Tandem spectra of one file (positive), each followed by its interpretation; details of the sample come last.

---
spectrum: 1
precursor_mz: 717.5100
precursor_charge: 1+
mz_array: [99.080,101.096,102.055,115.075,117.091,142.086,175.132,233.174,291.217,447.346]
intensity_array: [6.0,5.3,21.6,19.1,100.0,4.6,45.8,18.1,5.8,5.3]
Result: Low-mass fragments fit 117.091 C6H13O2+, 115.075 C6H11O2+, 102.055 C4H8NO2+, 101.096 C6H13O+, 99.080 C6H11O+. Eluted at 9.5 min.

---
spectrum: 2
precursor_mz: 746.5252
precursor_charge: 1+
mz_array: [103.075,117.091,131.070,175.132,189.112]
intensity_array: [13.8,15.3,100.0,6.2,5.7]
assignment: ["C5H11O2+","C6H13O2+","C6H11O3+","C9H19O3+","C9H17O4+"]
Result: C36H76NO14+; most likely C36H72O14 as [M+NH4]+. No structure assigned. Confidence 0.74. Eluted at 9.8 min.
Chance of each structure for C36H72O14 [M+NH4]+: CC(O)COC(C)COC(C)COC(C)COC(C)COC(C)COC(C)COC(C)COC(C)COC(C)COC(C)COC(C)C(=O)O (in silico), p=0.10; CC(O)COC(C)COC(C)COC(C)COC(C)COC(C)COC(C)COC(C)COC(C)COC(C)COC(C)COCCC(=O)O, p=0.05; not listed, p=0.85

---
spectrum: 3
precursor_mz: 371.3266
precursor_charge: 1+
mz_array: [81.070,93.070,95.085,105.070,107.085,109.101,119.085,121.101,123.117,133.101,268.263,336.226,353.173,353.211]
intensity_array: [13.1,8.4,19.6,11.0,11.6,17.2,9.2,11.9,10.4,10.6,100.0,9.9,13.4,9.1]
assignment: ["C6H9+","C7H9+","C7H11+","C8H9+","C8H11+","C8H13+","C9H11+",null,"C9H15+",null,"C17H34NO+",null,null,null]
Result: Ion formula probably C21H43N2O3+. Confidence 0.82. Eluted at 9.6 min.

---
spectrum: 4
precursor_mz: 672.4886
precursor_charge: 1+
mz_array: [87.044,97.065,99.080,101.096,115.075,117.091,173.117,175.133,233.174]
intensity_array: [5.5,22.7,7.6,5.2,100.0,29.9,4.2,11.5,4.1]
assignment: ["C4H7O2+","C6H9O+","C6H11O+","C6H13O+","C6H11O2+","C6H13O2+","C9H17O3+","C9H19O3+","C12H25O4+"]
Result: C33H70NO12+; most likely C33H66O12 as [M+NH4]+. No structure assigned. Confidence 0.84. Eluted at 9.8 min.
Chance of each structure for C33H66O12 [M+NH4]+: CC(O)COC(C)COC(C)COC(C)COC(C)COC(C)COC(C)COC(C)COC(C)COC(C)COCC1CO1 (in silico), p=0.13; not listed, p=0.87

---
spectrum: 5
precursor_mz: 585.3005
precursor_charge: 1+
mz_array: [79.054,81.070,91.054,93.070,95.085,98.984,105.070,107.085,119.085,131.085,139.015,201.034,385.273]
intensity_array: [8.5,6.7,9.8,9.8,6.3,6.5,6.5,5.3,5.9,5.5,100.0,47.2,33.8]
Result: Low-mass fragments fit 131.085 C10H11+, 119.085 C9H11+, 107.085 C8H11+, 105.070 C8H9+, 95.085 C7H11+, 93.070 C7H9+, 91.054 C7H7+, 81.070 C6H9+, 79.054 C6H7+. Eluted at 9.9 min.

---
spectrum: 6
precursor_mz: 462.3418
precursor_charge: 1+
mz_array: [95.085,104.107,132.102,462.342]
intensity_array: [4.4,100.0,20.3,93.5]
assignment: ["C7H11+","C5H14NO+","C6H14NO2+","precursor"]
Result: [M+H]+ of C24H47NO7; a weak lead is LDGCC 14:0, CCCCCCCCCCCCCC(=O)OCC(O)COC(OCC[N+](C)(C)C)C(=O)[O-] or something close to it. Confidence 0.65. Eluted at 9.9 min.
Chance of each structure for C24H47NO7 [M+H]+: LDGCC 14:0, CCCCCCCCCCCCCC(=O)OCC(O)COC(OCC[N+](C)(C)C)C(=O)[O-], p=0.44; not listed, p=0.56

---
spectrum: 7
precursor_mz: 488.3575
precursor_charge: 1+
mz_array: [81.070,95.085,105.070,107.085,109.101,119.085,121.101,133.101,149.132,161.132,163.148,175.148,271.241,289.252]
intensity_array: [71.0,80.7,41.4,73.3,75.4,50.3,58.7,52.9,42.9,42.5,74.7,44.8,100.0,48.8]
assignment: ["C6H9+","C7H11+","C8H9+","C8H11+","C8H13+","C9H11+",null,null,"C11H17+","C12H17+","C12H19+","C13H19+",null,null]
Result: C26H50NO7+; most likely C26H46O7 as [M+NH4]+. No structure assigned. Confidence 0.91. Eluted at 9.7 min.

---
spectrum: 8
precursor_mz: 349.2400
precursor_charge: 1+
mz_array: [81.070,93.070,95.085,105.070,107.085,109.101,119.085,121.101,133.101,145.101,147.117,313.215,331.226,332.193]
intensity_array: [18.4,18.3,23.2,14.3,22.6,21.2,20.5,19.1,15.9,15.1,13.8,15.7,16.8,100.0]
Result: Low-mass fragments fit 119.085 C9H11+, 109.101 C8H13+, 107.085 C8H11+, 105.070 C8H9+, 95.085 C7H11+, 93.070 C7H9+, 81.070 C6H9+. Eluted at 9.7 min.

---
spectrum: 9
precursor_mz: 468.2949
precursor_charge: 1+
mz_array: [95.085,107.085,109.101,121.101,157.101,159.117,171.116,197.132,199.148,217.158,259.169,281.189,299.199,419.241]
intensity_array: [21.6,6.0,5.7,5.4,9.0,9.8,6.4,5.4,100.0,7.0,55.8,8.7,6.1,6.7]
assignment: ["C7H11+","C8H11+","C8H13+",null,"C12H13+",null,"C13H15+","C15H17+","C15H19+","C15H21O+","C17H23O2+",null,null,"C24H35O6+ loss of CH7NO"]
Result: Ion formula probably C25H42NO7+. Confidence 0.83. Eluted at 9.8 min.

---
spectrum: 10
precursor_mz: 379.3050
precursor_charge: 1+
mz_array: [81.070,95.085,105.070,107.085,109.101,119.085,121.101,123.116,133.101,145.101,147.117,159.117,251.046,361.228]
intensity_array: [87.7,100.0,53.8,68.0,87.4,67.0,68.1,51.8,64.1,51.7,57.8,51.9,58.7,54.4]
assignment: ["C6H9+","C7H11+","C8H9+","C8H11+","C8H13+","C9H11+",null,"C9H15+",null,null,null,null,null,null]
Result: Ion formula probably C20H43O6+. This spectrum alone may not be enough to confirm it. Confidence 0.65. Eluted at 9.8 min.
Chance of each structure for C20H42O6 [M+H]+: 2-[2-[2-[2-(2-decoxyethoxy)ethoxy]ethoxy]ethoxy]ethanol, CCCCCCCCCCOCCOCCOCCOCCOCCO, p=0.24; not listed, p=0.76

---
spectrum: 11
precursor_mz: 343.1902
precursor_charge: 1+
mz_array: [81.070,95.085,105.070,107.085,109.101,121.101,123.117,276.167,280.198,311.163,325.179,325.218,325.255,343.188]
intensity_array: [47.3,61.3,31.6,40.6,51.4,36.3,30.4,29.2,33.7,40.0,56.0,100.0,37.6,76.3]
assignment: ["C6H9+","C7H11+","C8H9+","C8H11+","C8H13+",null,"C9H15+",null,null,"C20H23O3+ loss of CH4O","C21H25O3+ loss of H2O",null,null,"precursor"]
Result: Ion formula C21H27O4+; adduct and structure open. Confidence 0.99. Eluted at 10.0 min.

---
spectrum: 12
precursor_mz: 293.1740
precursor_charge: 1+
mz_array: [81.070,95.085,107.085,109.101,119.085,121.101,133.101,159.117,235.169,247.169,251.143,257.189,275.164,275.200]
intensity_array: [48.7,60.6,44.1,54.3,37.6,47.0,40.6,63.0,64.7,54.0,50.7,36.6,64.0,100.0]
assignment: ["C6H9+","C7H11+","C8H11+","C8H13+","C9H11+",null,null,null,"C15H23O2+ loss of C2H2O2","C16H23O2+ loss of CH2O2",null,null,"C17H23O3+ loss of H2O",null]
Result: Ion formula C17H25O4+; adduct and structure open. Confidence 0.91. Eluted at 9.8 min.

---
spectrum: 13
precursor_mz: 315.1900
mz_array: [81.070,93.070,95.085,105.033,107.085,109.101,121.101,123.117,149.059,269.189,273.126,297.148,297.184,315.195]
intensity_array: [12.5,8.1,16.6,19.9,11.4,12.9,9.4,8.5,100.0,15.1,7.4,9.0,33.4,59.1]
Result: Reads as calcium adduct ion (CaC15H33NOS+). Confidence 0.52. Eluted at 9.9 min.

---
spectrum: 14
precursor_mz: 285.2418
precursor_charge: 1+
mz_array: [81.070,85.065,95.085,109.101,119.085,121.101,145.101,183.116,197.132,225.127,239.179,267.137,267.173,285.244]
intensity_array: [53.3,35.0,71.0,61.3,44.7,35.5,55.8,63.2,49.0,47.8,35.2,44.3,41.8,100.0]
assignment: ["C6H9+","C5H9O+","C7H11+","C8H13+","C9H11+",null,null,null,null,null,null,null,null,"precursor"]
Result: Ion formula C17H33O3+; adduct and structure open. This scan alone may not settle the call. Confidence 0.96. Eluted at 10.0 min.

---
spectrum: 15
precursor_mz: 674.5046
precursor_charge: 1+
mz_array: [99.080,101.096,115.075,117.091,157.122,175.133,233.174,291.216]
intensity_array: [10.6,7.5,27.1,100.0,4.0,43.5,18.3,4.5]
assignment: ["C6H11O+","C6H13O+","C6H11O2+","C6H13O2+","C9H17O2+","C9H19O3+","C12H25O4+","C15H31O5+"]
Result: Likely PPG (11), CC(O)COC(C)COC(C)COC(C)COC(C)COC(C)COC(C)COC(C)COC(C)COC(C)COC(C)CO (C33H68O12, [M+NH4]+). Confidence 0.71. Eluted at 9.6 min.
Chance of each structure for C33H68O12 [M+NH4]+: PPG (11), CC(O)COC(C)COC(C)COC(C)COC(C)COC(C)COC(C)COC(C)COC(C)COC(C)COC(C)CO, p=0.71; not listed, p=0.29

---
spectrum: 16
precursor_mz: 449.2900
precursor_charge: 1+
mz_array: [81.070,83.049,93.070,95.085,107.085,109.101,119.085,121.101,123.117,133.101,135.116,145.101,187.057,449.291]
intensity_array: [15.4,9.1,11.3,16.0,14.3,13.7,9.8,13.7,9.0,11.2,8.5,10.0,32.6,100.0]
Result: Low-mass fragments fit 135.116 C10H15+, 123.117 C9H15+, 119.085 C9H11+, 109.101 C8H13+, 107.085 C8H11+, 95.085 C7H11+, 93.070 C7H9+, 83.049 C5H7O+, 81.070 C6H9+. Eluted at 9.7 min.

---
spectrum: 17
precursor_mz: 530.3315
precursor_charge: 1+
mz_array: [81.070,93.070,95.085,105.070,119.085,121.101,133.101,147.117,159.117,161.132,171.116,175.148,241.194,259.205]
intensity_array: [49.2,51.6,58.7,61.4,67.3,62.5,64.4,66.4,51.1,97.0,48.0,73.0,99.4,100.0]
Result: Candidate ion formulas, none certain: C27H48NO9+, score 0.86. Under C27H48NO9+: main product ions: 259.205 C18H27O+, 241.194 C18H25+, 175.148 C13H19+, 171.116 C13H15+, 161.132 C12H17+, 119.085 C9H11+, 105.070 C8H9+, 95.085 C7H11+, 93.070 C7H9+, 81.070 C6H9+. Eluted at 9.8 min.

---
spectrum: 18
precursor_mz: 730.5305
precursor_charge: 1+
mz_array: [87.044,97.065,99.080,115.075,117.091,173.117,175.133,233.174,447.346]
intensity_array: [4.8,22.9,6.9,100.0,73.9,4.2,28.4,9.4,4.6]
assignment: ["C4H7O2+","C6H9O+","C6H11O+","C6H11O2+","C6H13O2+","C9H17O3+","C9H19O3+","C12H25O4+",null]
Result: C36H76NO13+; most likely C36H72O13 as [M+NH4]+. No structure assigned. Confidence 0.78. Eluted at 10.0 min.
Chance of each structure for C36H72O13 [M+NH4]+: CC(O)COC(C)COC(C)COC(C)COC(C)COC(C)COC(C)COC(C)COC(C)COC(C)COC(C)COCC1CO1 (in silico), p=0.11; not listed, p=0.89

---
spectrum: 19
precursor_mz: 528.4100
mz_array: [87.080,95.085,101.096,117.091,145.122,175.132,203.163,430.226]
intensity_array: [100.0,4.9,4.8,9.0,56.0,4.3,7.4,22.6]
assignment: ["C5H11O+","C7H11+","C6H13O+","C6H13O2+","C8H17O2+","C9H19O3+","C11H23O3+",null]
Result: [M+NH4]+ of C26H54O9; a weak lead is CCOCC(C)OCC(C)OCC(C)OCC(C)OCC(C)OCC(C)OCC(C)OCC(C)O or something close to it. Class: Organooxygen compounds. Confidence 0.51. Eluted at 9.8 min.
Chance of each structure for C26H54O9 [M+NH4]+: CCOCC(C)OCC(C)OCC(C)OCC(C)OCC(C)OCC(C)OCC(C)OCC(C)O, p=0.34; CCOC(C)COC(C)COC(C)COC(C)COC(C)COC(C)COC(C)COC(C)CO, p=0.11; CCC(C)C(O)OCCCOCCCOCCCOCCCOCCCOCCCOCCCO, p=0.04; not listed, p=0.51

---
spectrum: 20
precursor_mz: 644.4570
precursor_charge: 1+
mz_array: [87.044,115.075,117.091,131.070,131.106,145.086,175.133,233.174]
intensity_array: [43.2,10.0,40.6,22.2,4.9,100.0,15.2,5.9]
assignment: ["C4H7O2+","C6H11O2+","C6H13O2+","C6H11O3+","C7H15O2+",null,"C9H19O3+","C12H25O4+"]
Result: C31H66NO12+; most likely C31H62O12 as [M+NH4]+. No structure assigned. Confidence 0.86. Eluted at 9.9 min.

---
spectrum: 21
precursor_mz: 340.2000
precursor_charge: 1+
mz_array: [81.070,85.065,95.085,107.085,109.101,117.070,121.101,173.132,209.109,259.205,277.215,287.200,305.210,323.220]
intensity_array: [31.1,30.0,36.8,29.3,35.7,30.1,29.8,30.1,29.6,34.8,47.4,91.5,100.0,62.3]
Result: Low-mass fragments fit 173.132 C13H17+, 117.070 C9H9+, 109.101 C8H13+, 107.085 C8H11+, 95.085 C7H11+, 85.065 C5H9O+, 81.070 C6H9+. Eluted at 9.8 min.

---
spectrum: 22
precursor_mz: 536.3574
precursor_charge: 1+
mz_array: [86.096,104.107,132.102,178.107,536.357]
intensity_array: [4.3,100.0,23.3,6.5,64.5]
assignment: ["C5H12N+","C5H14NO+","C6H14NO2+","C7H16NO4+","precursor"]
Result: Ion formula C30H50NO7+; adduct and structure open. This scan alone may not settle the call. Confidence 0.97. Eluted at 9.8 min.

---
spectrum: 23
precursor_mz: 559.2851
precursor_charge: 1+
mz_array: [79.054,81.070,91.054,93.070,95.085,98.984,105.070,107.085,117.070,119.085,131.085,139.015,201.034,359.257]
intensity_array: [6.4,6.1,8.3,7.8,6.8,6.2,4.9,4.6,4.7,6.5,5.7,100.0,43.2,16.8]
assignment: ["C6H7+","C6H9+","C7H7+","C7H9+","C7H11+","H4O4P+","C8H9+","C8H11+","C9H9+","C9H11+","C10H11+","C3H8O4P+",null,"C23H35O3+"]
Result: Ion formula probably C28H48O7PS+. Confidence 0.85. Eluted at 9.7 min.

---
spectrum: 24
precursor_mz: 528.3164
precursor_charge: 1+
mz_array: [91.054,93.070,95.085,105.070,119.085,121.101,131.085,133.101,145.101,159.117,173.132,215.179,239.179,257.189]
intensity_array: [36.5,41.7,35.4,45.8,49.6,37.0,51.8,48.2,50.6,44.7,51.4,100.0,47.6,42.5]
assignment: ["C7H7+","C7H9+","C7H11+","C8H9+","C9H11+",null,"C10H11+",null,null,null,"C13H17+","C16H23+","C18H23+","C18H25O+"]
Result: Ion formula probably C27H46NO9+. Confidence 0.60. Eluted at 9.6 min.

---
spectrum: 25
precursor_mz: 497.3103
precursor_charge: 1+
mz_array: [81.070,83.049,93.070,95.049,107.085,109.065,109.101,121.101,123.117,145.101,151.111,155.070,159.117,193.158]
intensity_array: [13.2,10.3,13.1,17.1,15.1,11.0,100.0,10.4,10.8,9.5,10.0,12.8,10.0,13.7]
assignment: ["C6H9+","C5H7O+","C7H9+","C6H7O+","C8H11+","C7H9O+","C8H13+",null,"C9H15+",null,"C10H15O+","C8H11O3+",null,"C13H21O+"]
Result: C27H45O8+; most likely C27H44O8 as [M+H]+. No structure assigned. Confidence 0.85. Eluted at 9.6 min.

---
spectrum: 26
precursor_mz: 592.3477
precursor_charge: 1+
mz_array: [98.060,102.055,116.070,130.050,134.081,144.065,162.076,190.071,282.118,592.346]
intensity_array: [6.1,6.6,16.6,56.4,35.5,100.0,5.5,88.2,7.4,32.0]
assignment: ["C5H8NO+","C4H8NO2+","C5H10NO2+","C5H8NO3+","C5H12NO3+","C6H10NO3+","C6H12NO4+","C7H12NO5+","C10H20NO8+","precursor"]
Result: Ion formula probably C32H50NO9+. This scan alone may not settle the call. Confidence 0.74. Eluted at 10.0 min.

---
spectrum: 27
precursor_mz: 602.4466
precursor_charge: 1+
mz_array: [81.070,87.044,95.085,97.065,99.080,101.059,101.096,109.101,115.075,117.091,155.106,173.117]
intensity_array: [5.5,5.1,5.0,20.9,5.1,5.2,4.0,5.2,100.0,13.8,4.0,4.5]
assignment: ["C6H9+","C4H7O2+","C7H11+","C6H9O+","C6H11O+","C5H9O2+","C6H13O+","C8H13+","C6H11O2+","C6H13O2+","C9H15O2+","C9H17O3+"]
Result: Ion formula probably C29H64NO11+. Confidence 0.71. Eluted at 9.9 min.
Chance of each structure for C29H60O11 [M+NH4]+: CC(O)COC(C)COC(C)COC(C)COC(C)COC(C)COC(C)COC(C)COC(C)COCCO (in silico), p=0.06; CC(CO)OCC(C)OCC(C)OCC(C)OCC(C)OCC(C)OCC(C)OCC(C)OCC(C)OCCO (in silico), p=0.05; CCOCC(O)COC(C)COC(C)COC(C)COC(C)COC(C)COC(C)COC(C)COC(C)CO, p=0.04; CC(O)COC(C)COC(C)COC(C)COC(C)COC(C)COC(C)COC(C)COC(C)COC(C)O (in silico), p=0.03; not listed, p=0.82

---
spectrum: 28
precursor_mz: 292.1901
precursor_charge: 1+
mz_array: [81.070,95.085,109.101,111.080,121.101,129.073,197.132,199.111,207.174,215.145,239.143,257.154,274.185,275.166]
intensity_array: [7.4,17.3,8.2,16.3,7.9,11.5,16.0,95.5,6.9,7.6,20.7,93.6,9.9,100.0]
assignment: ["C6H9+","C7H11+","C8H13+","C7H11O+",null,null,"C15H17+ loss of C2H9NO3","C14H15O+ loss of C3H11NO2","C14H23O+ loss of C3H3NO2",null,"C17H19O+ loss of 2 H2O + NH3","C17H21O2+ loss of H2O + NH3",null,null]
Result: Ion formula probably C17H26NO3+. This spectrum alone may not be enough to confirm it. Confidence 0.64. Eluted at 9.6 min.

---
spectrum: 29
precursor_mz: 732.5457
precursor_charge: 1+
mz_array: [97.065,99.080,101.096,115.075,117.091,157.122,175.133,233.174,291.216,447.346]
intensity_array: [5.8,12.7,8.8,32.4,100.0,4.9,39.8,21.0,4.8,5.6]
assignment: ["C6H9O+","C6H11O+","C6H13O+","C6H11O2+","C6H13O2+","C9H17O2+","C9H19O3+","C12H25O4+","C15H31O5+",null]
Result: Tentatively PPG (12), CC(O)COC(C)COC(C)COC(C)COC(C)COC(C)COC(C)COC(C)COC(C)COC(C)COC(C)COC(C)CO (C36H74O13, [M+NH4]+). Class: Organooxygen compounds. Confidence 0.68. Eluted at 9.9 min.
Chance of each structure for C36H74O13 [M+NH4]+: PPG (12), CC(O)COC(C)COC(C)COC(C)COC(C)COC(C)COC(C)COC(C)COC(C)COC(C)COC(C)COC(C)CO, p=0.68; OCCCOCCCOCCCOCCCOCCCOCCCOCCCOCCCOCCCOCCCOCCCOCCCO, p=0.05; not listed, p=0.27
